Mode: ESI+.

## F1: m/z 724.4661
87.0434 | 17 "C4H7O2+"
89.0590 | 100 "C4H9O2+"
90.0625 | 4
107.0694 | 5 "C4H11O3+"
117.0904 | 2
131.0693 | 5 "C6H11O3+"
133.0851 | 91 "C6H13O3+"
134.0885 | 5
175.0954 | 3
177.1111 | 18 "C8H17O4+"
Result: Ion formula probably C32H70NO16+. (p = 0.59). RT = 266 s.
Candidates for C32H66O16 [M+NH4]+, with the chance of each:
OCCOCCOCCOCCOCCOCCOCCOCCCCOCCOCCOCCOCCOCCOCCOCCO (in silico), p=0.11
CCOCCOCCOCCOCCOCCOCCOCCOCCOCCOCCOCCOCCOCCOCCOCCO, p=0.04
none of these, p=0.85

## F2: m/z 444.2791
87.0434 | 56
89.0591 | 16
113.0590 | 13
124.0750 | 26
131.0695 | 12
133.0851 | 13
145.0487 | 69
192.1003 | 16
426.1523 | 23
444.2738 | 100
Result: Fragments with one fitting formula: 145.0487 C6H9O4+, 133.0851 C6H13O3+, 131.0695 C6H11O3+, 124.0750 C7H10NO+, 113.0590 C6H9O2+, 89.0591 C4H9O2+, 87.0434 C4H7O2+. Possible markers: 133.0851 (polyethylene glycol unit), 89.0591 (polyethylene glycol unit). RT = 268 s

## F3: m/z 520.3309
73.0644 | 4 "C4H9O+"
87.0434 | 100 "C4H7O2+"
89.0589 | 22 "C4H9O2+"
95.0488 | 6 "C6H7O+"
95.1258 | 4
113.0587 | 25 "C6H9O2+"
131.0693 | 18 "C6H11O3+"
133.0851 | 21 "C6H13O3+"
157.0850 | 5 "C8H13O3+"
302.2066 | 4
Result: Tentatively undecaethylene glycol, OCCOCCOCCOCCOCCOCCOCCOCCOCCOCCOCCO (C22H46O12, [M+NH4]+). Class: Organooxygen compounds. (p = 0.68). RT = 269 s.
Candidates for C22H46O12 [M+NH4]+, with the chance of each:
undecaethylene glycol, OCCOCCOCCOCCOCCOCCOCCOCCOCCOCCOCCO, p=0.68
none of these, p=0.32

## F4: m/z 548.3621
87.0434 | 100 "C4H7O2+"
88.0468 | 8
89.0590 | 38 "C4H9O2+"
113.0590 | 26 "C6H9O2+"
117.0539 | 43 "C5H9O3+"
118.0572 | 6
131.0694 | 16 "C6H11O3+"
133.0852 | 33 "C6H13O3+"
175.0959 | 6 "C8H15O4+"
177.1115 | 7 "C8H17O4+"
Result: C24H54NO12+; most likely C24H50O12 as [M+NH4]+. No structure assigned. Class: Organooxygen compounds. (p = 0.90). RT = 269 s

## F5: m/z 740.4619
87.0434 | 18 "C4H7O2+"
89.0590 | 100 "C4H9O2+"
107.0697 | 4
117.0903 | 3
131.0693 | 7 "C6H11O3+"
133.0851 | 96 "C6H13O3+"
175.0962 | 4
177.1113 | 16 "C8H17O4+"
221.1377 | 2
Result: [M+NH4]+ of C32H66O17, probably HO-PEG16-OH, OCCOCCOCCOCCOCCOCCOCCOCCOCCOCCOCCOCCOCCOCCOCCOCCO. Class: Organooxygen compounds. (p = 0.84). RT = 272 s.
Candidates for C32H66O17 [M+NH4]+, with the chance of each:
HO-PEG16-OH, OCCOCCOCCOCCOCCOCCOCCOCCOCCOCCOCCOCCOCCOCCOCCOCCO, p=0.84
none of these, p=0.16

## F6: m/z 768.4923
50.0638 | 3
87.0433 | 24 "C4H7O2+"
89.0590 | 100 "C4H9O2+"
107.0694 | 8 "C4H11O3+"
131.0696 | 5 "C6H11O3+"
133.0851 | 90 "C6H13O3+"
175.0958 | 5 "C8H15O4+"
177.1111 | 18 "C8H17O4+"
295.7658 | 3
657.0841 | 3
Result: C34H74NO17+; most likely C34H70O17 as [M+NH4]+. No structure assigned. Class: Organooxygen compounds. (p = 0.89). RT = 274 s.
Candidates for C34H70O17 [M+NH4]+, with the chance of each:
CCC(CO)(COCCOCCOCCOCCOCCOCCOCCO)COCCOCCOCCOCCOCCOCCOCCO (in silico), p=0.07
CCC(COCCOCCOCCOCCO)(COCCOCCOCCOCCOCCO)COCCOCCOCCOCCOCCO (in silico), p=0.04
none of these, p=0.89

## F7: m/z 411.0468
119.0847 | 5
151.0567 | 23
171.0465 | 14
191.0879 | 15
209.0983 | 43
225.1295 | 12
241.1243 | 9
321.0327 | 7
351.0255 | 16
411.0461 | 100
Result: Losses from the precursor: C2H4O2 to 351.0255. Tentative formulas, best first: C16H20BrN4O2S+ (88% of fragment height). The first would be C16H19BrN4O2S as [M+H]+. Assuming C16H20BrN4O2S+: fragment formulas: 351.0255 C14H16BrN4S+, 321.0327 C13H14BrN4O+, 209.0983 C12H17OS+, 191.0879 C12H15S+, 171.0465 C8H11O2S+, 151.0567 C9H11S+, 119.0847 C9H11+. RT = 278 s

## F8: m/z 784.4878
73.0642 | 2
87.0433 | 18 "C4H7O2+"
89.0589 | 100 "C4H9O2+"
107.0695 | 4 "C4H11O3+"
117.0901 | 3
131.0694 | 7 "C6H11O3+"
133.0850 | 81 "C6H13O3+"
175.0953 | 3
177.1109 | 15 "C8H17O4+"
Result: [M+NH4]+ of C34H70O18, probably HO-PEG17-OH, OCCOCCOCCOCCOCCOCCOCCOCCOCCOCCOCCOCCOCCOCCOCCOCCOCCO. Class: Organooxygen compounds. (p = 0.87). RT = 279 s.
Candidates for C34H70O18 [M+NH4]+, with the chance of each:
HO-PEG17-OH, OCCOCCOCCOCCOCCOCCOCCOCCOCCOCCOCCOCCOCCOCCOCCOCCOCCO, p=0.87
none of these, p=0.13

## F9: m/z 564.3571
73.0277 | 5 "C3H5O2+"
87.0433 | 100 "C4H7O2+"
89.0589 | 34 "C4H9O2+"
95.0483 | 5 "C6H7O+"
113.0588 | 31 "C6H9O2+"
117.0902 | 5 "C6H13O2+"
131.0694 | 20 "C6H11O3+"
133.0850 | 30 "C6H13O3+"
157.0849 | 6 "C8H13O3+"
177.1111 | 6 "C8H17O4+"
Result: [M+NH4]+ of C24H50O13, probably dodecaethylene glycol, OCCOCCOCCOCCOCCOCCOCCOCCOCCOCCOCCOCCO. Class: Organooxygen compounds. (p = 0.86). RT = 279 s.
Candidates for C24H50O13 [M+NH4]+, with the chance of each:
dodecaethylene glycol, OCCOCCOCCOCCOCCOCCOCCOCCOCCOCCOCCOCCO, p=0.86
none of these, p=0.14

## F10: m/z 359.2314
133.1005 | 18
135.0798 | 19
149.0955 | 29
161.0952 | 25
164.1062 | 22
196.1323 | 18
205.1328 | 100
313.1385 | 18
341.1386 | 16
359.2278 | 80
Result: Tentative formulas, best first: C21H31N2O3+ (60% of fragment height). The first would be C21H30N2O3 as [M+H]+. Assuming C21H31N2O3+: main product ions: 205.1328 C12H17N2O+, 196.1323 C11H18NO2+, 164.1062 C10H14NO+, 161.0952 C11H13O+, 149.0955 C10H13O+, 135.0798 C9H11O+, 133.1005 C10H13+. RT = 282 s

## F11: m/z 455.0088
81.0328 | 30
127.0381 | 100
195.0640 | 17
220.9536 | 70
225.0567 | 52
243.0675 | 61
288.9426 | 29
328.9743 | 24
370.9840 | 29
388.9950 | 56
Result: Fragments with one fitting formula: 127.0381 C6H7O3+, 81.0328 C5H5O+. RT = 283 s

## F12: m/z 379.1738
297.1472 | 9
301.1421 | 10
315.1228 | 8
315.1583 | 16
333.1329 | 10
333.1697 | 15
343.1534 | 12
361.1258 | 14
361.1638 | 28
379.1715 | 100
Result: C20H27O7+; most likely C20H26O7 as [M+H]+. No structure assigned. RT = 284 s

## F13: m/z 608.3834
73.0278 | 5 "C3H5O2+"
87.0434 | 100 "C4H7O2+"
89.0590 | 37 "C4H9O2+"
95.0483 | 5 "C6H7O+"
113.0590 | 36 "C6H9O2+"
117.0906 | 7 "C6H13O2+"
131.0695 | 15 "C6H11O3+"
133.0851 | 29 "C6H13O3+"
157.0849 | 5 "C8H13O3+"
177.1105 | 5 "C8H17O4+"
Result: [M+NH4]+ of C26H54O14, probably HO-PEG13-OH, OCCOCCOCCOCCOCCOCCOCCOCCOCCOCCOCCOCCOCCO. Class: Organooxygen compounds. (p = 0.79). RT = 286 s.
Candidates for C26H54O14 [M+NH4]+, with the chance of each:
HO-PEG13-OH, OCCOCCOCCOCCOCCOCCOCCOCCOCCOCCOCCOCCOCCO, p=0.79
none of these, p=0.21

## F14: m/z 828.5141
87.0434 | 18 "C4H7O2+"
89.0590 | 100 "C4H9O2+"
117.0904 | 3
131.0694 | 5 "C6H11O3+"
133.0850 | 81 "C6H13O3+"
175.0960 | 5 "C8H15O4+"
177.1114 | 18 "C8H17O4+"
323.2495 | 2
419.5093 | 2
692.1195 | 2
Result: Tentatively OCCOCCOCCOCCOCCOCCOCCOCCOCCOCCOCCOCCOCCOCCOCCOCCOCCOCCO (C36H74O19, [M+NH4]+). Class: Organooxygen compounds. (p = 0.69). RT = 286 s.
Candidates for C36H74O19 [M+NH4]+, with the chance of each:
OCCOCCOCCOCCOCCOCCOCCOCCOCCOCCOCCOCCOCCOCCOCCOCCOCCOCCO, p=0.69
none of these, p=0.31

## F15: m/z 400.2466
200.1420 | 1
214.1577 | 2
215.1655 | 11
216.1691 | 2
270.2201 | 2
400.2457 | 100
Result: Tentative formulas, best first: C24H34NO4+ (84% of fragment height). Assuming C24H34NO4+: peaks explained: 270.2201 C19H28N+, 214.1577 C15H20N+, 200.1420 C14H18N+. RT = 289 s

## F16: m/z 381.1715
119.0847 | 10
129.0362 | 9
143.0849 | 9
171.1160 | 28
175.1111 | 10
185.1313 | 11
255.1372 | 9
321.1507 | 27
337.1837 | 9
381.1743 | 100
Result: Losses from the precursor: C2H4O2 to 321.1507. Tentative formulas, best first: C20H29O5S+ (82% of fragment height). Assuming C20H29O5S+: main product ions: 321.1507 C18H25O3S+, 255.1372 C17H19O2+, 185.1313 C14H17+, 175.1111 C12H15O+, 171.1160 C13H15+, 143.0849 C11H11+, 129.0362 C6H9OS+, 119.0847 C9H11+. RT = 290 s

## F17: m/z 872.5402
87.0435 | 24 "C4H7O2+"
89.0590 | 100 "C4H9O2+"
113.0597 | 3
117.0909 | 4
131.0693 | 9 "C6H11O3+"
133.0852 | 97 "C6H13O3+"
171.9277 | 3
175.0966 | 4
177.1112 | 17 "C8H17O4+"
Result: [M+NH4]+ of C38H78O20, probably OCCOCCOCCOCCOCCOCCOCCOCCOCCOCCOCCOCCOCCOCCOCCOCCOCCOCCOCCO. Class: Organooxygen compounds. (p = 0.73). RT = 291 s.
Candidates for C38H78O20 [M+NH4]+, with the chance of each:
OCCOCCOCCOCCOCCOCCOCCOCCOCCOCCOCCOCCOCCOCCOCCOCCOCCOCCOCCO, p=0.73
none of these, p=0.27

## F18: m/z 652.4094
73.0279 | 5 "C3H5O2+"
87.0434 | 100 "C4H7O2+"
89.0591 | 46 "C4H9O2+"
113.0590 | 38 "C6H9O2+"
117.0902 | 6 "C6H13O2+"
131.0695 | 17 "C6H11O3+"
133.0852 | 37 "C6H13O3+"
157.0852 | 6 "C8H13O3+"
175.0959 | 5 "C8H15O4+"
177.1112 | 6 "C8H17O4+"
Result: Tentatively HO-PEG14-OH, OCCOCCOCCOCCOCCOCCOCCOCCOCCOCCOCCOCCOCCOCCO (C28H58O15, [M+NH4]+). Class: Organooxygen compounds. (p = 0.69). RT = 294 s.
Candidates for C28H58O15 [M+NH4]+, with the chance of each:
HO-PEG14-OH, OCCOCCOCCOCCOCCOCCOCCOCCOCCOCCOCCOCCOCCOCCO, p=0.69
none of these, p=0.31

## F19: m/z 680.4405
73.0282 | 8 "C3H5O2+"
87.0434 | 100 "C4H7O2+"
89.0590 | 70 "C4H9O2+"
95.0491 | 6 "C6H7O+"
113.0589 | 42 "C6H9O2+"
117.0540 | 22 "C5H9O3+"
117.0907 | 6 "C6H13O2+"
131.0695 | 18 "C6H11O3+"
133.0851 | 61 "C6H13O3+"
177.1111 | 12 "C8H17O4+"
Result: [M+NH4]+ of C30H62O15; a weak lead is OCCOCCOCCOCCOCCOCCOCCCCOCCOCCOCCOCCOCCOCCOCCO or something close to it. Class: Organooxygen compounds. (p = 0.51). RT = 295 s.
Candidates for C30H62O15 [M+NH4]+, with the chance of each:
CCOCCOCCOCCOCCOCCOCCOCCOCCOCCOCCOCCOCCOCCOCCO, p=0.30
OCCOCCOCCOCCOCCOCCOCCCCOCCOCCOCCOCCOCCOCCOCCO, p=0.17
none of these, p=0.53

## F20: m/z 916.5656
87.0434 | 30 "C4H7O2+"
89.0590 | 100 "C4H9O2+"
107.0690 | 5 "C4H11O3+"
117.0899 | 6 "C6H13O2+"
131.0691 | 7 "C6H11O3+"
133.0850 | 88 "C6H13O3+"
146.1108 | 4
175.0954 | 5 "C8H15O4+"
177.1112 | 19 "C8H17O4+"
739.4233 | 3
Result: [M+NH4]+ of C40H82O21, probably OCCOCCOCCOCCOCCOCCOCCOCCOCCOCCOCCOCCOCCOCCOCCOCCOCCOCCOCCOCCO. Class: Organooxygen compounds. (p = 0.76). RT = 297 s.
Candidates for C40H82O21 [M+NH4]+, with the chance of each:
OCCOCCOCCOCCOCCOCCOCCOCCOCCOCCOCCOCCOCCOCCOCCOCCOCCOCCOCCOCCO, p=0.76
none of these, p=0.24

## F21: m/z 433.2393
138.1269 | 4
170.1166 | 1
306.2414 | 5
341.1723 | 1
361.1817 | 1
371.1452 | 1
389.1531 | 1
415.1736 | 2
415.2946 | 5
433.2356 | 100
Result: Fragments with one fitting formula: 170.1166 C9H16NO2+, 138.1269 C9H16N+. RT = 298 s

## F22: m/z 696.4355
73.0278 | 6 "C3H5O2+"
87.0433 | 100 "C4H7O2+"
89.0589 | 53 "C4H9O2+"
95.0482 | 5 "C6H7O+"
113.0589 | 45 "C6H9O2+"
117.0902 | 7 "C6H13O2+"
131.0694 | 16 "C6H11O3+"
133.0851 | 40 "C6H13O3+"
157.0848 | 7 "C8H13O3+"
177.1111 | 9 "C8H17O4+"
Result: Tentatively HO-PEG15-OH, OCCOCCOCCOCCOCCOCCOCCOCCOCCOCCOCCOCCOCCOCCOCCO (C30H62O16, [M+NH4]+). (p = 0.54). RT = 301 s.
Candidates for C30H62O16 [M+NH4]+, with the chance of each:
HO-PEG15-OH, OCCOCCOCCOCCOCCOCCOCCOCCOCCOCCOCCOCCOCCOCCOCCO, p=0.54
COC(COCCOCCOCCOCCOCCOCCOCCOCCOCCOCCOCCOCCOCCO)OC (in silico), p=0.03
none of these, p=0.43

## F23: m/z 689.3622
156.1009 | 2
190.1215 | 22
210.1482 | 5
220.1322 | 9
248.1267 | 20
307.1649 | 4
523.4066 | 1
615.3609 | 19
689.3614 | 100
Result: Losses from the precursor: C2H2O3 to 615.3609. Fragments with one fitting formula: 156.1009 C8H14NO2+. RT = 303 s

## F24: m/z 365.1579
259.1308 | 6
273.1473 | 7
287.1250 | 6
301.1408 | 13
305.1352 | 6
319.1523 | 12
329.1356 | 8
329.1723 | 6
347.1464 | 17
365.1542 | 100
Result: Losses from the precursor: H2O to 347.1464, 2 H2O to 329.1356, CH2O2 to 319.1523, CH2O2 + H2O to 301.1408. Tentative formulas, best first: C19H25O7+ (56% of fragment height). The first would be C19H24O7 as [M+H]+. Assuming C19H25O7+: main product ions: 347.1464 C19H23O6+, 329.1356 C19H21O5+, 319.1523 C18H23O5+, 301.1408 C18H21O4+, 273.1473 C17H21O3+, 259.1308 C16H19O3+. RT = 304 s

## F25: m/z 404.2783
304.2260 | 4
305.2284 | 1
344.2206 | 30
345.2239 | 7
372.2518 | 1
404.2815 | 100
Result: Tentative formulas, best first: C24H38NO4+ (70% of fragment height). The first would be C24H37NO4 as [M+H]+. Assuming C24H38NO4+: assigned ions: 344.2206 C21H30NO3+, 304.2260 C19H30NO2+. RT = 306 s

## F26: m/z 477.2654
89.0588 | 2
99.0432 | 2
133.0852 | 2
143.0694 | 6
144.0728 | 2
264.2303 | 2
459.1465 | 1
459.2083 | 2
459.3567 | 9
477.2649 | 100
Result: Composition C21H42NaO10+; not identified further. This ion alone may not settle the call. RT = 306 s

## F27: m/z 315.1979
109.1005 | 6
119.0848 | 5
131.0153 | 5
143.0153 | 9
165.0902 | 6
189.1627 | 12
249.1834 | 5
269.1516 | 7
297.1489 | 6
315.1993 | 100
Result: Fragments with one fitting formula: 109.1005 C8H13+. RT = 307 s

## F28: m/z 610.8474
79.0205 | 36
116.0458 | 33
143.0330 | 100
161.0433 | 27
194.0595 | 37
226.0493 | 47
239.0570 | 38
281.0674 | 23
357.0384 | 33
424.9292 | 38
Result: Fragments with one fitting formula: 161.0433 C6H9O5+, 143.0330 C6H7O4+. RT = 311 s

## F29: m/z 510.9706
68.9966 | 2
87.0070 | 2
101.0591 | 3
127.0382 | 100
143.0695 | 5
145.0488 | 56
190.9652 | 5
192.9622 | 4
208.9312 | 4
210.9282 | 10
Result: Fragments with one fitting formula: 145.0488 C6H9O4+, 127.0382 C6H7O3+. RT = 312 s

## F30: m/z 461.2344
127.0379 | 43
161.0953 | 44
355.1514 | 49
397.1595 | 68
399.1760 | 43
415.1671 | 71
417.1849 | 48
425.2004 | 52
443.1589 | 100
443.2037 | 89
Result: Composition C20H38NaO10+; not identified further. This ion alone may not settle the call. RT = 312 s

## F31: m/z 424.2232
126.0543 | 3
152.0698 | 8 "C8H10NO2+"
216.1375 | 3
234.1477 | 23 "C14H20NO2+ (C9H15ClO2 lost)"
235.1511 | 3
264.1943 | 3
388.2025 | 10 "C23H31ClNO2+ (2 H2O lost)"
406.2123 | 100 "C23H33ClNO3+ (H2O lost)"
407.2159 | 19
424.2231 | 25 "C23H35ClNO4+ (precursor)"
Result: C23H35ClNO4+; most likely C23H34ClNO4 as [M+H]+. No structure assigned. (p = 0.88). RT = 313 s

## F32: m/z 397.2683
269.2304 | 2
279.2417 | 21 "C17H31N2O+ (C4H6O4 lost)"
297.2521 | 30 "C17H33N2O2+ (C4H4O3 lost)"
317.0642 | 6
351.1986 | 2
361.1650 | 2
379.1532 | 2
379.1883 | 2
379.2578 | 9 "C21H35N2O4+ (H2O lost)"
397.2676 | 100 "C21H37N2O5+ (precursor)"
Result: Ion formula probably C21H37N2O5+. A better scan would help confirm this. (p = 0.82). RT = 313 s

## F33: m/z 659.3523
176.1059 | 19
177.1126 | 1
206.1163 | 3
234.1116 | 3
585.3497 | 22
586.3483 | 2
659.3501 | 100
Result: Losses from the precursor: C2H2O3 to 585.3497. Tentative formulas, best first: C35H51N2O10+ (93% of fragment height). RT = 314 s

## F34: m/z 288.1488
94.0645 | 1 "C6H8N+ (C13H10N2 lost)"
195.0909 | 18 "C13H11N2+ (C6H7N lost)"
196.0943 | 2
288.1483 | 100 "C19H18N3+ (precursor)"
Result: Tentatively Triphenylguanidine, c1ccc(N=C(Nc2ccccc2)Nc2ccccc2)cc1 (C19H17N3, [M+H]+). Class: Benzene and substituted derivatives. (p = 0.65). RT = 323 s.
Candidates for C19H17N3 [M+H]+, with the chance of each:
Triphenylguanidine, c1ccc(N=C(Nc2ccccc2)Nc2ccccc2)cc1, p=0.65
none of these, p=0.35

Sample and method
Source given for the study: environmental samples
Instrument: LTQ Orbitrap Elite
Run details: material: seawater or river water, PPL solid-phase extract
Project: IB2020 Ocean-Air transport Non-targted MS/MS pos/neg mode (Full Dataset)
